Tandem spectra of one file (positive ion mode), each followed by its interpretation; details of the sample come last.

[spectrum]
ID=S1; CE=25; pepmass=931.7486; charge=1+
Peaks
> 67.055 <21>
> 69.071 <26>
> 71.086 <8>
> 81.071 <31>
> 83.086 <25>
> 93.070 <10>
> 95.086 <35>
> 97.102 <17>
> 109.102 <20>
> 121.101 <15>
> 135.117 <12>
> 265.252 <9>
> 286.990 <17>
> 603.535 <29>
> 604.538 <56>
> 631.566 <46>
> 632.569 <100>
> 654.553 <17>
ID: Fragments with one fitting formula: 109.102 C8H13+, 97.102 C7H13+, 95.086 C7H11+, 93.070 C7H9+, 83.086 C6H11+, 81.071 C6H9+, 71.086 C5H11+, 69.071 C5H9+, 67.055 C5H7+. Formula: undetermined. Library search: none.

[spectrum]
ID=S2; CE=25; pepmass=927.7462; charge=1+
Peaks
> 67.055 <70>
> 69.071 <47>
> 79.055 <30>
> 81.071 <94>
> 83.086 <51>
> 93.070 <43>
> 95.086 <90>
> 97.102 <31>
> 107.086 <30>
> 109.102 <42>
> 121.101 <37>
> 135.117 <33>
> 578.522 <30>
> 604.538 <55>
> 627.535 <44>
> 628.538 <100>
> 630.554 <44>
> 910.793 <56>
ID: Fragments with one fitting formula: 109.102 C8H13+, 107.086 C8H11+, 97.102 C7H13+, 95.086 C7H11+, 93.070 C7H9+, 83.086 C6H11+, 81.071 C6H9+, 79.055 C6H7+, 69.071 C5H9+, 67.055 C5H7+. Formula: undetermined. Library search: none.

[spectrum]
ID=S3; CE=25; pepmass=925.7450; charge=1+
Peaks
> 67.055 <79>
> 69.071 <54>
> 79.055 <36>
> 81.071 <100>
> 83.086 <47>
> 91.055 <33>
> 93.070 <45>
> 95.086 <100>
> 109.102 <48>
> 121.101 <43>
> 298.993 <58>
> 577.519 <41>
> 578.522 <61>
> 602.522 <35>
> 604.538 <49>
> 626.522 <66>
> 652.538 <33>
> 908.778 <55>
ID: Fragments with one fitting formula: 109.102 C8H13+, 95.086 C7H11+, 93.070 C7H9+, 91.055 C7H7+, 83.086 C6H11+, 81.071 C6H9+, 79.055 C6H7+, 69.071 C5H9+, 67.055 C5H7+. Often a marker: 91.055 (benzyl or tropylium); isomers are possible. Formula: undetermined. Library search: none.

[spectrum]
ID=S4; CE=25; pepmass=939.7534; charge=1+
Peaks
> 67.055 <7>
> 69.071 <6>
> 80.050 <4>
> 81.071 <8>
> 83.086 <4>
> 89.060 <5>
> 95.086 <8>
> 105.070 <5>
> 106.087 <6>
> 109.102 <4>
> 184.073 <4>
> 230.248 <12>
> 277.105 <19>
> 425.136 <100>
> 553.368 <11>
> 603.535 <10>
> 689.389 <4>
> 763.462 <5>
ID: Fragments with one fitting formula: 106.087 C4H12NO2+, 105.070 C8H9+, 95.086 C7H11+, 81.071 C6H9+, 69.071 C5H9+, 67.055 C5H7+. Formula: undetermined. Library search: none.

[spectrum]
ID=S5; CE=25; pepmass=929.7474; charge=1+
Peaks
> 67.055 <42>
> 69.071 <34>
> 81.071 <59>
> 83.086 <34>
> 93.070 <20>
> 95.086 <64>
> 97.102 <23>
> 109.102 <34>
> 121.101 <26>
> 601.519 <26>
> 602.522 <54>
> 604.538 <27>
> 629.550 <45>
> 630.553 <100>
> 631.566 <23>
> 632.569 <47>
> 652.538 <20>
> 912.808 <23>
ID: Fragments with one fitting formula: 109.102 C8H13+, 97.102 C7H13+, 95.086 C7H11+, 93.070 C7H9+, 83.086 C6H11+, 81.071 C6H9+, 69.071 C5H9+, 67.055 C5H7+. Formula: undetermined. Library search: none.

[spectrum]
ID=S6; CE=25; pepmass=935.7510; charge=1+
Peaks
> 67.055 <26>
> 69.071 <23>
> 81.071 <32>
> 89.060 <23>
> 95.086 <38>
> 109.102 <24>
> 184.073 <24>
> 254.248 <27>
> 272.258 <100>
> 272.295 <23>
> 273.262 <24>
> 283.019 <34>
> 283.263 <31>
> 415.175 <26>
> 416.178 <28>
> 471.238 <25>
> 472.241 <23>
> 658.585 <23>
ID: Fragments with one fitting formula: 109.102 C8H13+, 95.086 C7H11+, 89.060 C4H9O2+, 81.071 C6H9+, 69.071 C5H9+, 67.055 C5H7+. Often a marker: 89.060 (polyethylene glycol unit); isomers are possible. Formula: undetermined. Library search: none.

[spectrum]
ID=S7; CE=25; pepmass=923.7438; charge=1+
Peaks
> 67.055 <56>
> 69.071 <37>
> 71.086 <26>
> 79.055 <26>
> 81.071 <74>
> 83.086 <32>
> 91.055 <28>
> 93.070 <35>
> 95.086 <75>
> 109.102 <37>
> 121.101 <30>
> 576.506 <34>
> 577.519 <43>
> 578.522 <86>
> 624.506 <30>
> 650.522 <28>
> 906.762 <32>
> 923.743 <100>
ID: Fragments with one fitting formula: 109.102 C8H13+, 95.086 C7H11+, 93.070 C7H9+, 91.055 C7H7+, 83.086 C6H11+, 81.071 C6H9+, 79.055 C6H7+, 71.086 C5H11+, 69.071 C5H9+, 67.055 C5H7+. Often a marker: 91.055 (benzyl or tropylium); isomers are possible. Formula: undetermined. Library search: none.

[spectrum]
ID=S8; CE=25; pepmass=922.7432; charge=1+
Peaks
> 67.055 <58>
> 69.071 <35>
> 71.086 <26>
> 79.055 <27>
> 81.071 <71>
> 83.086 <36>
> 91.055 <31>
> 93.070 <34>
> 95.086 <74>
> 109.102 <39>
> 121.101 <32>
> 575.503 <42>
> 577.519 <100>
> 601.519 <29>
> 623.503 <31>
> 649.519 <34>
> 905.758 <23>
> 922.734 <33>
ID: Fragments with one fitting formula: 109.102 C8H13+, 95.086 C7H11+, 93.070 C7H9+, 91.055 C7H7+, 83.086 C6H11+, 81.071 C6H9+, 79.055 C6H7+, 71.086 C5H11+, 69.071 C5H9+, 67.055 C5H7+. Often a marker: 91.055 (benzyl or tropylium); isomers are possible. Formula: undetermined. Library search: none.

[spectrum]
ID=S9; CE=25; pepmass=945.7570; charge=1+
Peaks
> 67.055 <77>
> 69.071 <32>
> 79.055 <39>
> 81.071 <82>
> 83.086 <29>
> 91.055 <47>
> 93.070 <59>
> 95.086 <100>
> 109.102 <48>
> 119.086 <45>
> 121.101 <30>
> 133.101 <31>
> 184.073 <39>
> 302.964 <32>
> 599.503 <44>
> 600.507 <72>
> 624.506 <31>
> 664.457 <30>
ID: Fragments with one fitting formula: 109.102 C8H13+, 95.086 C7H11+, 93.070 C7H9+, 91.055 C7H7+, 83.086 C6H11+, 81.071 C6H9+, 79.055 C6H7+, 69.071 C5H9+, 67.055 C5H7+. Often a marker: 91.055 (benzyl or tropylium); isomers are possible. Formula: undetermined. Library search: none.

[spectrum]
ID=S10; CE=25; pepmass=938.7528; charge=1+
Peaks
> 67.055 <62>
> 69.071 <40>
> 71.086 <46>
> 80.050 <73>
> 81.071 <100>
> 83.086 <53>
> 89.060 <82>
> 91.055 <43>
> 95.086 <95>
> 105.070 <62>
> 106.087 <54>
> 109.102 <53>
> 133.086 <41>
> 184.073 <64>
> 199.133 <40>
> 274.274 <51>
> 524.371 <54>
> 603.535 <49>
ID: Fragments with one fitting formula: 109.102 C8H13+, 106.087 C4H12NO2+, 105.070 C8H9+, 95.086 C7H11+, 91.055 C7H7+, 89.060 C4H9O2+, 83.086 C6H11+, 81.071 C6H9+, 80.050 C5H6N+, 71.086 C5H11+, 69.071 C5H9+, 67.055 C5H7+. Often a marker: 91.055 (benzyl or tropylium), 89.060 (polyethylene glycol unit); isomers are possible. Formula: undetermined. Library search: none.

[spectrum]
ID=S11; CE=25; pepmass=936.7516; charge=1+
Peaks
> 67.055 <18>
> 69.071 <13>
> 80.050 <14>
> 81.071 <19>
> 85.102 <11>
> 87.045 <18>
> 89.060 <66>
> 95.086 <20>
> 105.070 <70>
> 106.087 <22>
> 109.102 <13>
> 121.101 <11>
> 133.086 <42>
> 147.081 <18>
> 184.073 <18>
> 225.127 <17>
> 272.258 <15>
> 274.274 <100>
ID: Fragments with one fitting formula: 109.102 C8H13+, 106.087 C4H12NO2+, 105.070 C8H9+, 95.086 C7H11+, 89.060 C4H9O2+, 87.045 C4H7O2+, 85.102 C6H13+, 81.071 C6H9+, 80.050 C5H6N+, 69.071 C5H9+, 67.055 C5H7+. Often a marker: 89.060 (polyethylene glycol unit); isomers are possible. Formula: undetermined. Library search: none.

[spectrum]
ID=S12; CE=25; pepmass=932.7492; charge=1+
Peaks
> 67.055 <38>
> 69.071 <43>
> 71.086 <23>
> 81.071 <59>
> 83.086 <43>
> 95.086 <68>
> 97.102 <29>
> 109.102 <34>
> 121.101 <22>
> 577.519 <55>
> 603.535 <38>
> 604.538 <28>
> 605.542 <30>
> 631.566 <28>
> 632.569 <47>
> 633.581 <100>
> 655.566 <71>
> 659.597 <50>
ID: Fragments with one fitting formula: 109.102 C8H13+, 97.102 C7H13+, 95.086 C7H11+, 83.086 C6H11+, 81.071 C6H9+, 71.086 C5H11+, 69.071 C5H9+, 67.055 C5H7+. Formula: undetermined. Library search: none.

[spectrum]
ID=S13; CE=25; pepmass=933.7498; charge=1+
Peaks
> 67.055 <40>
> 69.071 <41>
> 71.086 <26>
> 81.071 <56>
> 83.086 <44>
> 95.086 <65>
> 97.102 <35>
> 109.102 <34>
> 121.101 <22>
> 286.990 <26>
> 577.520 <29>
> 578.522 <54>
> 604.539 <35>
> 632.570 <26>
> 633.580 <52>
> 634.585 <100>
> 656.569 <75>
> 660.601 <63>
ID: Fragments with one fitting formula: 109.102 C8H13+, 97.102 C7H13+, 95.086 C7H11+, 83.086 C6H11+, 81.071 C6H9+, 71.086 C5H11+, 69.071 C5H9+, 67.055 C5H7+. Formula: undetermined. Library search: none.

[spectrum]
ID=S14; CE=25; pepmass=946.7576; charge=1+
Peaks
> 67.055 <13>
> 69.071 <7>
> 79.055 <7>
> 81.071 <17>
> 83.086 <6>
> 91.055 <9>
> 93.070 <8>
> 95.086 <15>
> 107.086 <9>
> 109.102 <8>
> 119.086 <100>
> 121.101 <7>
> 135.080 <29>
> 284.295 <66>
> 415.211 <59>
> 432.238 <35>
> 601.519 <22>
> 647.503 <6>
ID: Fragments with one fitting formula: 109.102 C8H13+, 107.086 C8H11+, 95.086 C7H11+, 93.070 C7H9+, 91.055 C7H7+, 83.086 C6H11+, 81.071 C6H9+, 79.055 C6H7+, 69.071 C5H9+, 67.055 C5H7+. Formula: undetermined. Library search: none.

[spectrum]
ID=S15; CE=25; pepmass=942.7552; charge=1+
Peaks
> 67.055 <30> C5H7+
> 71.086 <17> C5H11+
> 79.055 <20> C6H7+
> 81.071 <32> C6H9+
> 83.086 <20> C6H11+
> 87.045 <26> C4H7O2+
> 89.060 <44>
> 93.070 <21> C7H9+
> 95.086 <34> C7H11+
> 97.102 <17> C7H13+
> 109.102 <29> C8H13+
> 121.101 <21> C9H13+
> 133.086 <29>
> 174.185 <100>
> 643.566 <17>
> 645.581 <20>
> 844.525 <20>
> 942.756 <88> C61H100NO6+ precursor
ID: Ion formula probably C61H100NO6+. This spectrum alone may not be enough to confirm it.

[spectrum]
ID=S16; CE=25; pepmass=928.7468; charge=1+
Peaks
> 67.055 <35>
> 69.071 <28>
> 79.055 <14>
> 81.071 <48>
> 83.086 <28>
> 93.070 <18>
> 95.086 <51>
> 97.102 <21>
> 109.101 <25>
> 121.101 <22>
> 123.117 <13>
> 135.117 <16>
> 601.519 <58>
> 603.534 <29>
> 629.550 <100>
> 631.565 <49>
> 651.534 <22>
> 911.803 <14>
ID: Fragments with one fitting formula: 109.101 C8H13+, 97.102 C7H13+, 95.086 C7H11+, 93.070 C7H9+, 83.086 C6H11+, 81.071 C6H9+, 79.055 C6H7+, 69.071 C5H9+, 67.055 C5H7+. Formula: undetermined. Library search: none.

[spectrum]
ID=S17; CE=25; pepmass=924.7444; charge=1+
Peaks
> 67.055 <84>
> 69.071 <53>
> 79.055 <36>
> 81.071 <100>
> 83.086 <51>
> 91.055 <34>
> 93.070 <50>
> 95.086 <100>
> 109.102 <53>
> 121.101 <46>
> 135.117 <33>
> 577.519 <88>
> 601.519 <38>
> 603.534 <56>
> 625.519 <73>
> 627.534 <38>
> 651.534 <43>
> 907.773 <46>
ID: Fragments with one fitting formula: 109.102 C8H13+, 95.086 C7H11+, 93.070 C7H9+, 91.055 C7H7+, 83.086 C6H11+, 81.071 C6H9+, 79.055 C6H7+, 69.071 C5H9+, 67.055 C5H7+. Often a marker: 91.055 (benzyl or tropylium); isomers are possible. Formula: undetermined. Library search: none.

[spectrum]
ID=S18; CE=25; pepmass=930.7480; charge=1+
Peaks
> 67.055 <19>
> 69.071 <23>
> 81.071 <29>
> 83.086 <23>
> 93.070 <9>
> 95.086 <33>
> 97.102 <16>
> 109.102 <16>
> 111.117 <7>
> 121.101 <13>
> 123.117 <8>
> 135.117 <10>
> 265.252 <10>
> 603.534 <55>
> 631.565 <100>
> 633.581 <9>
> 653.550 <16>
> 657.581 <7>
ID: Fragments with one fitting formula: 109.102 C8H13+, 97.102 C7H13+, 95.086 C7H11+, 93.070 C7H9+, 83.086 C6H11+, 81.071 C6H9+, 69.071 C5H9+, 67.055 C5H7+. Formula: undetermined. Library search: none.

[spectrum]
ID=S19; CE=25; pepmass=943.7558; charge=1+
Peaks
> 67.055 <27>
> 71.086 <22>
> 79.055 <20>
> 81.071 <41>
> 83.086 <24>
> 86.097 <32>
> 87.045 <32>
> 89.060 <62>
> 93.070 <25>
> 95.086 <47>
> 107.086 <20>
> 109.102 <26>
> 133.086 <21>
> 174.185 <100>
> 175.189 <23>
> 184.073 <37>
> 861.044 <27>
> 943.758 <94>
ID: Fragments with one fitting formula: 109.102 C8H13+, 107.086 C8H11+, 95.086 C7H11+, 93.070 C7H9+, 89.060 C4H9O2+, 87.045 C4H7O2+, 86.097 C5H12N+, 83.086 C6H11+, 81.071 C6H9+, 79.055 C6H7+, 71.086 C5H11+, 67.055 C5H7+. Often a marker: 89.060 (polyethylene glycol unit); isomers are possible. Formula: undetermined. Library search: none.

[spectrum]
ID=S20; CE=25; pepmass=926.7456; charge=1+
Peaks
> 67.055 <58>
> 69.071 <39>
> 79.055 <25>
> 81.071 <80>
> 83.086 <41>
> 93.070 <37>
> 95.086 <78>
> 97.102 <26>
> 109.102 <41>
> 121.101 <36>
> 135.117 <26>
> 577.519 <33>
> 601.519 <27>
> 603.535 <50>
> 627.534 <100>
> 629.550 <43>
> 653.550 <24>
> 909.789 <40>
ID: Fragments with one fitting formula: 109.102 C8H13+, 97.102 C7H13+, 95.086 C7H11+, 93.070 C7H9+, 83.086 C6H11+, 81.071 C6H9+, 79.055 C6H7+, 69.071 C5H9+, 67.055 C5H7+. Formula: undetermined. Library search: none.

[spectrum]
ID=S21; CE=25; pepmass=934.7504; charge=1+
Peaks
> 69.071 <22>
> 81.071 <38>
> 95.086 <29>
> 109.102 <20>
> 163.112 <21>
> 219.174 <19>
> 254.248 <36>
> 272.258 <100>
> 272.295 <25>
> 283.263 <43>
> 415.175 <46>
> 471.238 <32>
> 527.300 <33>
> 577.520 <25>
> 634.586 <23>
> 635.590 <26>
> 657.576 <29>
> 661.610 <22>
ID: Fragments with one fitting formula: 109.102 C8H13+, 95.086 C7H11+, 81.071 C6H9+, 69.071 C5H9+. Formula: undetermined. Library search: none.

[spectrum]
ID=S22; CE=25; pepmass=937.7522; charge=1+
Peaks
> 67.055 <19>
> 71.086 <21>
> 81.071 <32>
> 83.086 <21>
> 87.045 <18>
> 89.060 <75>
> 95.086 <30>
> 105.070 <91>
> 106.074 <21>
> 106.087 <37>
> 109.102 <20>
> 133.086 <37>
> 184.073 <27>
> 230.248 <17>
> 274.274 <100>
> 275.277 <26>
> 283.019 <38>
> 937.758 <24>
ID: Fragments with one fitting formula: 109.102 C8H13+, 106.087 C4H12NO2+, 105.070 C8H9+, 95.086 C7H11+, 89.060 C4H9O2+, 87.045 C4H7O2+, 83.086 C6H11+, 81.071 C6H9+, 71.086 C5H11+, 67.055 C5H7+. Often a marker: 89.060 (polyethylene glycol unit); isomers are possible. Formula: undetermined. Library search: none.

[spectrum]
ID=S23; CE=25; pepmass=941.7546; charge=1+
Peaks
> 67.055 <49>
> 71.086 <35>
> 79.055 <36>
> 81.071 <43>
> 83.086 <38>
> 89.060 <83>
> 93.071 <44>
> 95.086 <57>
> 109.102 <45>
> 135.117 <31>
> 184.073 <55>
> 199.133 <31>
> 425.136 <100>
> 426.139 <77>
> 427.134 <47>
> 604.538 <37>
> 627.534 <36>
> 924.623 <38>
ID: Fragments with one fitting formula: 109.102 C8H13+, 95.086 C7H11+, 93.071 C7H9+, 89.060 C4H9O2+, 83.086 C6H11+, 81.071 C6H9+, 79.055 C6H7+, 71.086 C5H11+, 67.055 C5H7+. Often a marker: 89.060 (polyethylene glycol unit); isomers are possible. Formula: undetermined. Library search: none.

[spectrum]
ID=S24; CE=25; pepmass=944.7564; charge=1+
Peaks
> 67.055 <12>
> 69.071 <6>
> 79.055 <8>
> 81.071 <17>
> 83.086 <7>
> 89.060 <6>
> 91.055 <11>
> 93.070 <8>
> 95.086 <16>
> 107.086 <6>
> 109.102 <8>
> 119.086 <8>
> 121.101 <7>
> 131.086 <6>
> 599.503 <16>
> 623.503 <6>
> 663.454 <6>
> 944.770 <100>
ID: Fragments with one fitting formula: 109.102 C8H13+, 107.086 C8H11+, 95.086 C7H11+, 93.070 C7H9+, 91.055 C7H7+, 89.060 C4H9O2+, 83.086 C6H11+, 81.071 C6H9+, 79.055 C6H7+, 69.071 C5H9+, 67.055 C5H7+. Often a marker: 91.055 (benzyl or tropylium), 89.060 (polyethylene glycol unit); isomers are possible. Formula: undetermined. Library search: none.

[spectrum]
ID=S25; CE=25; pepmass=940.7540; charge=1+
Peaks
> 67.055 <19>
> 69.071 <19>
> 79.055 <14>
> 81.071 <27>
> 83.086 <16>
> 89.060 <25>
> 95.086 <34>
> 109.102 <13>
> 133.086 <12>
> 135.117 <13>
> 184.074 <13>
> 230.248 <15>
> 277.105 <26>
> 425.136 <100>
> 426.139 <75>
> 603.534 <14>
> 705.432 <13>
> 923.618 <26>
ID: Fragments with one fitting formula: 109.102 C8H13+, 95.086 C7H11+, 89.060 C4H9O2+, 83.086 C6H11+, 81.071 C6H9+, 79.055 C6H7+, 69.071 C5H9+, 67.055 C5H7+. Often a marker: 89.060 (polyethylene glycol unit); isomers are possible. Formula: undetermined. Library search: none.

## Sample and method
Organism or sample type: Mus musculus
Acquired on: Thermo Q Exactive Plus Orbitrap
Sample metadata: time: 12 weeks; material: liver; treatment: 500 nm polystyrene microplastic; dose: 100 mg/kg body weight weekly; chromatography: None (Direct infusion); sample source: Liver
Dataset: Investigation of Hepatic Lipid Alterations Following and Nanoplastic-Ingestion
